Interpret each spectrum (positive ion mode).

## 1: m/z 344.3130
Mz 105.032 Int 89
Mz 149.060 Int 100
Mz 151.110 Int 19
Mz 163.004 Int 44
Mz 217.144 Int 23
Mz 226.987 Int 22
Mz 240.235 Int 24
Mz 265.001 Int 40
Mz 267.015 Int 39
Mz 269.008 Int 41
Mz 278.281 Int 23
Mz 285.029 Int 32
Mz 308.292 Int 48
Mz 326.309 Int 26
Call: Ion formula probably C20H42NO3+. A better scan would help confirm this. Much of the strong signal is not assigned to this ion. Elutes at 5.5 min.

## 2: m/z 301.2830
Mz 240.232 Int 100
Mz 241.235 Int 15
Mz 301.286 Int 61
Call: [M+H]+ of C17H36N2O2; a weak lead is lauramidopropyl dimethylamine oxide, CCCCCCCCCCCC(=O)NCCC[N+](C)(C)[O-] or something close to it. Likely class: Fatty Acyls. Elutes at 5.0 min.
Assigned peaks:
- m/z 240.232 C15H30NO+ loss of C2H7NO
- m/z 301.286 C17H37N2O2+ precursor
Ranked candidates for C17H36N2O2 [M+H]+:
- lauramidopropyl dimethylamine oxide, CCCCCCCCCCCC(=O)NCCC[N+](C)(C)[O-]: 61%
- not listed: 39%

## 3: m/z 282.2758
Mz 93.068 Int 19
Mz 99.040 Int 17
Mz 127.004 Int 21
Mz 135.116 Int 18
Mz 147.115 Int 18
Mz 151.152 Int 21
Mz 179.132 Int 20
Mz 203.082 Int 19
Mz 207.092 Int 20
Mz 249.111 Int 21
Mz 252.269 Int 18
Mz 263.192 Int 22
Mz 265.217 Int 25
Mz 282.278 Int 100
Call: Ion formula probably C18H36NO+. A better scan would help confirm this. Much of the strong signal is not assigned to this ion. Elutes at 5.6 min.

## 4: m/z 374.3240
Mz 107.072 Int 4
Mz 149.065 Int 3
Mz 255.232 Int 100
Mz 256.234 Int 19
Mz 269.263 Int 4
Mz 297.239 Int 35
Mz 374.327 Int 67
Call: [M]+ of C21H44NO4; a weak lead is bis(2-hydroxyethyl)-methyl-(2-tetradecanoyloxyethyl)azanium, CCCCCCCCCCCCCC(=O)OCC[N+](C)(CCO)CCO or something close to it. Elutes at 5.7 min.
Assigned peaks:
- m/z 107.072 C4H11O3+
- m/z 255.232 C16H31O2+
- m/z 297.239 C18H33O3+ loss of C3H11NO
- m/z 374.327 C21H44NO4+ precursor
Ranked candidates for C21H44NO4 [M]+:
- bis(2-hydroxyethyl)-methyl-(2-tetradecanoyloxyethyl)azanium, CCCCCCCCCCCCCC(=O)OCC[N+](C)(CCO)CCO: 55%
- not listed: 45%

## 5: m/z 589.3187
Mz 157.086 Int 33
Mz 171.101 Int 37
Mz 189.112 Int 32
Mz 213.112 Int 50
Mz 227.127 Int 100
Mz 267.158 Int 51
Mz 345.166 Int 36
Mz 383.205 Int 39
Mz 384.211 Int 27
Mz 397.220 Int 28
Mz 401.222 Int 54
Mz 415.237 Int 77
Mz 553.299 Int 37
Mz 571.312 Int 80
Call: Ion formula probably C29H49O12+. Elutes at 5.1 min.
Assigned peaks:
- m/z 157.086 C8H13O3+
- m/z 171.101 C9H15O3+
- m/z 189.112 C9H17O4+
- m/z 213.112 C11H17O4+
- m/z 227.127 C12H19O4+
- m/z 267.158 C15H23O4+
- m/z 383.205 C20H31O7+
- m/z 397.220 C21H33O7+
- m/z 415.237 C21H35O8+
- m/z 553.299 C29H45O10+ loss of 2 H2O
- m/z 571.312 C29H47O11+ loss of H2O

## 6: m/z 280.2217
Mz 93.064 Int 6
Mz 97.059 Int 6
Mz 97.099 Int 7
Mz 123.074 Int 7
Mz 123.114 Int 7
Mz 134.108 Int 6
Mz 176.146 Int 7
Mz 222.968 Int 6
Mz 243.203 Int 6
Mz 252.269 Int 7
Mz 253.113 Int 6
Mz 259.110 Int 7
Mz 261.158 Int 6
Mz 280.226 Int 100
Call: Ion formula probably C15H31NNaO2+. This ion alone may not settle the call. Elutes at 5.6 min.

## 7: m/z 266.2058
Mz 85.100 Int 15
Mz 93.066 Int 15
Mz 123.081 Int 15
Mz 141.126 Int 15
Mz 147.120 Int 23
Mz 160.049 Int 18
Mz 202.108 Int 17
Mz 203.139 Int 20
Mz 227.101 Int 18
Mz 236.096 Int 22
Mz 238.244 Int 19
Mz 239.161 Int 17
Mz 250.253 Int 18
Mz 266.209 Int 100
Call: Ion formula probably C14H29NNaO2+. This ion alone may not settle the call. Elutes at 5.4 min.

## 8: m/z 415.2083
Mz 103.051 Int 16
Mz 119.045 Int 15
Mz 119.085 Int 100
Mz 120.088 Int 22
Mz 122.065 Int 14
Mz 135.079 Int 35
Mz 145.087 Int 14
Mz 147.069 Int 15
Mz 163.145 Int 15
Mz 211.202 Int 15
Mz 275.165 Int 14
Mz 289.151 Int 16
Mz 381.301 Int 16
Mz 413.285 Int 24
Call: Ion formula probably C24H31O6+. A better scan would help confirm this. Much of the strong signal is not assigned to this ion. Elutes at 5.3 min.

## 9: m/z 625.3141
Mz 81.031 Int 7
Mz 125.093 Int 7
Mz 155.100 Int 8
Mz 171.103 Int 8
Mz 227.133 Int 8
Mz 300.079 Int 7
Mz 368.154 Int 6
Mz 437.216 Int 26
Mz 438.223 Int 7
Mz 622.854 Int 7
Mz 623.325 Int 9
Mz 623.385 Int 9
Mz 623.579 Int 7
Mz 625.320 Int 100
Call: Ion formula probably C30H50NaO12+. Elutes at 5.3 min.
Assigned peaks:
- m/z 81.031 C3H6NaO+
- m/z 125.093 C6H14NaO+
- m/z 171.103 C9H15O3+
- m/z 625.320 C30H50NaO12+ precursor

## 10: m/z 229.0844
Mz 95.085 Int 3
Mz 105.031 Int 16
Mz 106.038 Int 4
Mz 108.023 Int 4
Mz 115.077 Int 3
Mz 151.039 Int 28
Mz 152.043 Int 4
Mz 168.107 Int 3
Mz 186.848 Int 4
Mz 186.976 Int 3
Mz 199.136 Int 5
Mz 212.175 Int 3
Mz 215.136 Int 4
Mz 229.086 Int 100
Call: Ion formula probably C14H13O3+. Elutes at 5.6 min.
Assigned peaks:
- m/z 105.031 C7H5O+
- m/z 151.039 C8H7O3+ loss of C6H6
- m/z 229.086 C14H13O3+ precursor
Ranked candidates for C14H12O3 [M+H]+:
- oxybenzone, COc1ccc(C(=O)c2ccccc2)c(O)c1: 39%
- (2-hydroxy-5-methoxyphenyl)-phenylmethanone, COc1ccc(O)c(C(=O)c2ccccc2)c1: 3%
- not listed: 58%

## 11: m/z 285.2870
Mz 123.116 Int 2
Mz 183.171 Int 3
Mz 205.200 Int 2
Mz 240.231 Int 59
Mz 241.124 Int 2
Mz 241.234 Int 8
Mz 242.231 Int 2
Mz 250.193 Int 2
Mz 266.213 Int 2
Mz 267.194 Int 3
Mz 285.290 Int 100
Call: [M+H]+ of C17H36N2O; a weak lead is N-[3-(Dimethylamino)propyl]dodecanamide, CCCCCCCCCCCC(=O)NCCCN(C)C or something close to it. Likely class: Fatty Acyls. Elutes at 4.9 min.
Assigned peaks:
- m/z 240.231 C15H30NO+ loss of C2H7N
- m/z 285.290 C17H37N2O+ precursor
Ranked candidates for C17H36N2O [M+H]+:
- N-[3-(Dimethylamino)propyl]dodecanamide, CCCCCCCCCCCC(=O)NCCCN(C)C: 57%
- not listed: 43%

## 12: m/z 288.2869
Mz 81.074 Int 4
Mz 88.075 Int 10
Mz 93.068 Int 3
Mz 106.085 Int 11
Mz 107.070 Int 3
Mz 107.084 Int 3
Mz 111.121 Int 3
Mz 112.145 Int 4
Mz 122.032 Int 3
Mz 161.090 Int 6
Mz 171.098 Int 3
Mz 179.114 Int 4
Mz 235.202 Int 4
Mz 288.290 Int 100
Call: Ion formula probably C17H38NO2+. A better scan would help confirm this. Elutes at 5.1 min.

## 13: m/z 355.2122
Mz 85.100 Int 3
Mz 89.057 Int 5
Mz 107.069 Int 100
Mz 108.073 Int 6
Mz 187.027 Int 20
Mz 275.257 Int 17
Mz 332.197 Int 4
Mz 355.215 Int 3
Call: [M+H]+ of C16H34O6S; probably 2-(2-dodecoxyethoxy)ethyl hydrogen sulfate, CCCCCCCCCCCCOCCOCCOS(=O)(=O)O or a near isomer. Likely class: Organic sulfuric acids and derivatives. Elutes at 5.7 min.
Assigned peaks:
- m/z 107.069 C4H11O3+
- m/z 187.027 C4H11O6S+
- m/z 275.257 C16H35O3+ loss of SO3
- m/z 355.215 C16H35O6S+ precursor
Ranked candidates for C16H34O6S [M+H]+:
- 2-(2-dodecoxyethoxy)ethyl hydrogen sulfate, CCCCCCCCCCCCOCCOCCOS(=O)(=O)O: 73%
- not listed: 27%

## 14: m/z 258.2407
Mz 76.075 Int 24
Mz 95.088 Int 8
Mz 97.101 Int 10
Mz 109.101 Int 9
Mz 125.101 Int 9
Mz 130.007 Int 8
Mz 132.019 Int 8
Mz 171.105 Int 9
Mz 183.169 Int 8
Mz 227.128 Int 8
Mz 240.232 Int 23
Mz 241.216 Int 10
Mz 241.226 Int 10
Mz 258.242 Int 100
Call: Ion formula probably C15H32NO2+. Elutes at 5.6 min.

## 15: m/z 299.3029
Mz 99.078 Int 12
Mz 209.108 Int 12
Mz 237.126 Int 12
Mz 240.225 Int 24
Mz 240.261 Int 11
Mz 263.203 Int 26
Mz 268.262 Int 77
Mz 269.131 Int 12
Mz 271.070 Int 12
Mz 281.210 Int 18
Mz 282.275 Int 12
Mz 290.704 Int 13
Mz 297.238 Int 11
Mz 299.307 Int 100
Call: Ion formula probably C18H39N2O+. A better scan would help confirm this. Much of the strong signal is not assigned to this ion. Elutes at 5.4 min.

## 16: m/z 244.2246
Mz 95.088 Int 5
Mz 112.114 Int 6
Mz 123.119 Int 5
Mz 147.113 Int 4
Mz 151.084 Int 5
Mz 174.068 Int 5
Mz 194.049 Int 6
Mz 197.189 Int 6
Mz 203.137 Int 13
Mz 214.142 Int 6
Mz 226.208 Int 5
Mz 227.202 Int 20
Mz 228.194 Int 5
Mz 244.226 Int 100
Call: Ion formula probably C14H30NO2+. A better scan would help confirm this. Elutes at 5.3 min.

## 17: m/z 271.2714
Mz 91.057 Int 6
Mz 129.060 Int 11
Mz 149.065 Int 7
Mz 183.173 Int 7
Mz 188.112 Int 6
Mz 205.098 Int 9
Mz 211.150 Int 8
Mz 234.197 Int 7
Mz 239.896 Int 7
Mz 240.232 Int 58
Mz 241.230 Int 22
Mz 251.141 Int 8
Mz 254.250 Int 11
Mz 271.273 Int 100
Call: Ion formula probably C16H35N2O+. A better scan would help confirm this. Elutes at 4.9 min.

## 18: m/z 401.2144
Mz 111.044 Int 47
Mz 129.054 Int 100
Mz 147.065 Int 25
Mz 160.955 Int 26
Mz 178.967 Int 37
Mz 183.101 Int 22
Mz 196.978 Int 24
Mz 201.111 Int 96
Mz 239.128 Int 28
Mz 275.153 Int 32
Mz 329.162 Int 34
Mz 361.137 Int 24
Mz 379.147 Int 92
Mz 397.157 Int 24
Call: Ion formula probably C20H33O8+. A better scan would help confirm this. Elutes at 5.1 min.
Assigned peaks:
- m/z 111.044 C6H7O2+
- m/z 129.054 C6H9O3+
- m/z 147.065 C6H11O4+
- m/z 183.101 C10H15O3+
- m/z 201.111 C10H17O4+
- m/z 239.128 C13H19O4+
- m/z 329.162 C16H25O7+ loss of C4H8O

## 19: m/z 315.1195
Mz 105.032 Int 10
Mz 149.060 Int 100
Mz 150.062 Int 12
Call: [M+H]+ of C18H18O5; best candidate, uncertain: Diethylene glycol dibenzoate, O=C(OCCOCCOC(=O)c1ccccc1)c1ccccc1. A better scan would help confirm this. Elutes at 5.5 min.
Assigned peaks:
- m/z 105.032 C7H5O+
- m/z 149.060 C9H9O2+
Ranked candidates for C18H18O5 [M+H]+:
- Diethylene glycol dibenzoate, O=C(OCCOCCOC(=O)c1ccccc1)c1ccccc1: 59%
- not listed: 41%

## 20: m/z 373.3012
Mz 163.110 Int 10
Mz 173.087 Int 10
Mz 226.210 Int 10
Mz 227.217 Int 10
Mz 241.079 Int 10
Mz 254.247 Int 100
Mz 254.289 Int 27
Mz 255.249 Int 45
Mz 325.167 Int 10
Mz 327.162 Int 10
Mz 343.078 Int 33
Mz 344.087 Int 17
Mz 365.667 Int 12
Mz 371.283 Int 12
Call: Ion formula C20H41N2O4+; adduct and structure open. A better scan would help confirm this. Elutes at 5.2 min.

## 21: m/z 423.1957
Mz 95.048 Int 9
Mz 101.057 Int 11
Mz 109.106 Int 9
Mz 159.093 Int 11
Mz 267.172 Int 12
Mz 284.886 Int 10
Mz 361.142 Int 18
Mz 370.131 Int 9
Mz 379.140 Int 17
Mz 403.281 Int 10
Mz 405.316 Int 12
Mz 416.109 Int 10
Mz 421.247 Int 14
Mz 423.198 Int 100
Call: Ion formula probably C20H32NaO8+. This ion alone may not settle the call. Elutes at 5.2 min.

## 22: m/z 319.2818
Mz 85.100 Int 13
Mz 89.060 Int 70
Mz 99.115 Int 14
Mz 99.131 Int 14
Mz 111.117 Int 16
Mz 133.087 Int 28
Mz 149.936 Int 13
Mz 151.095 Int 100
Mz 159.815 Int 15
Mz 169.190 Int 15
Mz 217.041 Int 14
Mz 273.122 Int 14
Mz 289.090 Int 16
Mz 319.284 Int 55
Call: [M+H]+ of C18H38O4; a weak lead is Triethylene Glycol Monododecyl Ether, CCCCCCCCCCCCOCCOCCOCCO or something close to it. Likely class: Organooxygen compounds. Elutes at 5.7 min.
Assigned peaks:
- m/z 85.100 C6H13+
- m/z 99.115 C7H15+
- m/z 111.117 C8H15+
- m/z 151.095 C6H15O4+
- m/z 319.284 C18H39O4+ precursor
Ranked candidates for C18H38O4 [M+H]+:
- Triethylene Glycol Monododecyl Ether, CCCCCCCCCCCCOCCOCCOCCO: 21%
- not listed: 79%

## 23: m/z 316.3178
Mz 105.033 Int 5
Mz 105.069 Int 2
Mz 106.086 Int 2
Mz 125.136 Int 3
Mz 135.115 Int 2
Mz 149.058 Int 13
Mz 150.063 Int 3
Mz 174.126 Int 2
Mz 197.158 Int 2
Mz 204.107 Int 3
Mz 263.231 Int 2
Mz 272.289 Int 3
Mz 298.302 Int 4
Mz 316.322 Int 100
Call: Ion formula probably C19H42NO2+. A better scan would help confirm this. Elutes at 5.7 min.

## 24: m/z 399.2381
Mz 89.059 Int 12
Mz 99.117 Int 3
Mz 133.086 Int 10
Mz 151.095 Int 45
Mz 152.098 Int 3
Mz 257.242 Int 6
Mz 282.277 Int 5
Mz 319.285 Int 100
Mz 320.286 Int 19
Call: [M+H]+ of C18H38O7S; a weak lead is 2-[2-(2-dodecoxyethoxy)ethoxy]ethyl hydrogen sulfate, CCCCCCCCCCCCOCCOCCOCCOS(=O)(=O)O or something close to it. Likely class: Organic sulfuric acids and derivatives. Elutes at 5.7 min.
Assigned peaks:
- m/z 89.059 C4H9O2+
- m/z 133.086 C6H13O3+
- m/z 151.095 C6H15O4+
- m/z 319.285 C18H39O4+ loss of SO3
Ranked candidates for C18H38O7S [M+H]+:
- 2-[2-(2-dodecoxyethoxy)ethoxy]ethyl hydrogen sulfate, CCCCCCCCCCCCOCCOCCOCCOS(=O)(=O)O: 54%
- not listed: 46%

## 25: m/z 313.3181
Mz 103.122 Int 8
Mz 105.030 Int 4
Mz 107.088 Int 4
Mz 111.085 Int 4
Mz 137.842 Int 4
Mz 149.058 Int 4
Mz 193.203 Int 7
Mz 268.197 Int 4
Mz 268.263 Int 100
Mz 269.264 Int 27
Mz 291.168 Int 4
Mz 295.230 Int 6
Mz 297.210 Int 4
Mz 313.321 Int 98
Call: Ion formula probably C19H41N2O+. Elutes at 5.4 min.
Assigned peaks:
- m/z 103.122 C5H15N2+
- m/z 268.263 C17H34NO+ loss of C2H7N
- m/z 313.321 C19H41N2O+ precursor
Ranked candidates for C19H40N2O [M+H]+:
- N-[3-(dimethylamino)propyl]tetradecanamide, CCCCCCCCCCCCCC(=O)NCCCN(C)C: 14%
- not listed: 86%

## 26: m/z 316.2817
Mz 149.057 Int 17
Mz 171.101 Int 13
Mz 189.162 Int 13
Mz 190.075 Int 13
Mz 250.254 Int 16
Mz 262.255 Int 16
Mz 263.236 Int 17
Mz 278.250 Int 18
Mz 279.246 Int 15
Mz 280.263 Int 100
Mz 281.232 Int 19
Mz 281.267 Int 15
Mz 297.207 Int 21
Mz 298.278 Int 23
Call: Ion formula probably C18H38NO3+. A better scan would help confirm this. Much of the strong signal is not assigned to this ion. Elutes at 5.1 min.

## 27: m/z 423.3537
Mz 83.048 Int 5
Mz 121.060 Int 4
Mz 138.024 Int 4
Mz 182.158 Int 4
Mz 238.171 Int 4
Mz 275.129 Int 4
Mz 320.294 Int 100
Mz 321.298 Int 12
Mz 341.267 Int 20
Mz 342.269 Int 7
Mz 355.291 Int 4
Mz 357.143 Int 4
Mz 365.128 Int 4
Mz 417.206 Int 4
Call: [M+H]+ of C25H46N2O3; a weak lead is CCCCCC=CCC=CCCCCCCCC(=O)NCCC[N+](C)(C)CC(=O)[O-] or something close to it. A better scan would help confirm this. Elutes at 5.7 min.
Assigned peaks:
- m/z 83.048 C5H7O+
- m/z 320.294 C21H38NO+
Ranked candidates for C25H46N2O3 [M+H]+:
- CCCCCC=CCC=CCCCCCCCC(=O)NCCC[N+](C)(C)CC(=O)[O-]: 60%
- not listed: 40%

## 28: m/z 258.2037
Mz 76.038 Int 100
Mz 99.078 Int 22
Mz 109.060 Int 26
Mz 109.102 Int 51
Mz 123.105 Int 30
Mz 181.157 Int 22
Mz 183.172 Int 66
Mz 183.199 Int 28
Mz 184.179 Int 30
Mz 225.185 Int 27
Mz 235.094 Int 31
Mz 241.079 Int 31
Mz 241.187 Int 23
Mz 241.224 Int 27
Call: Ion formula probably C14H28NO3+. A better scan would help confirm this. Elutes at 5.5 min.

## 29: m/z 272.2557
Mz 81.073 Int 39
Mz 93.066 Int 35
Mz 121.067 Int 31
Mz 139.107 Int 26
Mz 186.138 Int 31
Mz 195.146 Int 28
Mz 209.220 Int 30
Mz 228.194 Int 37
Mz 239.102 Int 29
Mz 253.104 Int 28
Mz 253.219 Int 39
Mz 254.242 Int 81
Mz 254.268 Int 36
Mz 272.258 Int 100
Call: Ion formula probably C16H34NO2+. A better scan would help confirm this. Much of the strong signal is not assigned to this ion. Elutes at 5.1 min.

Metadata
Organism: Homo sapiens
MS platform: maXis
Material: hand skin swab
Time: 4 months after first collection (Time2)
Extract: ethanol-water (1:1)
Method: maXis Impact, ESI positive
Study: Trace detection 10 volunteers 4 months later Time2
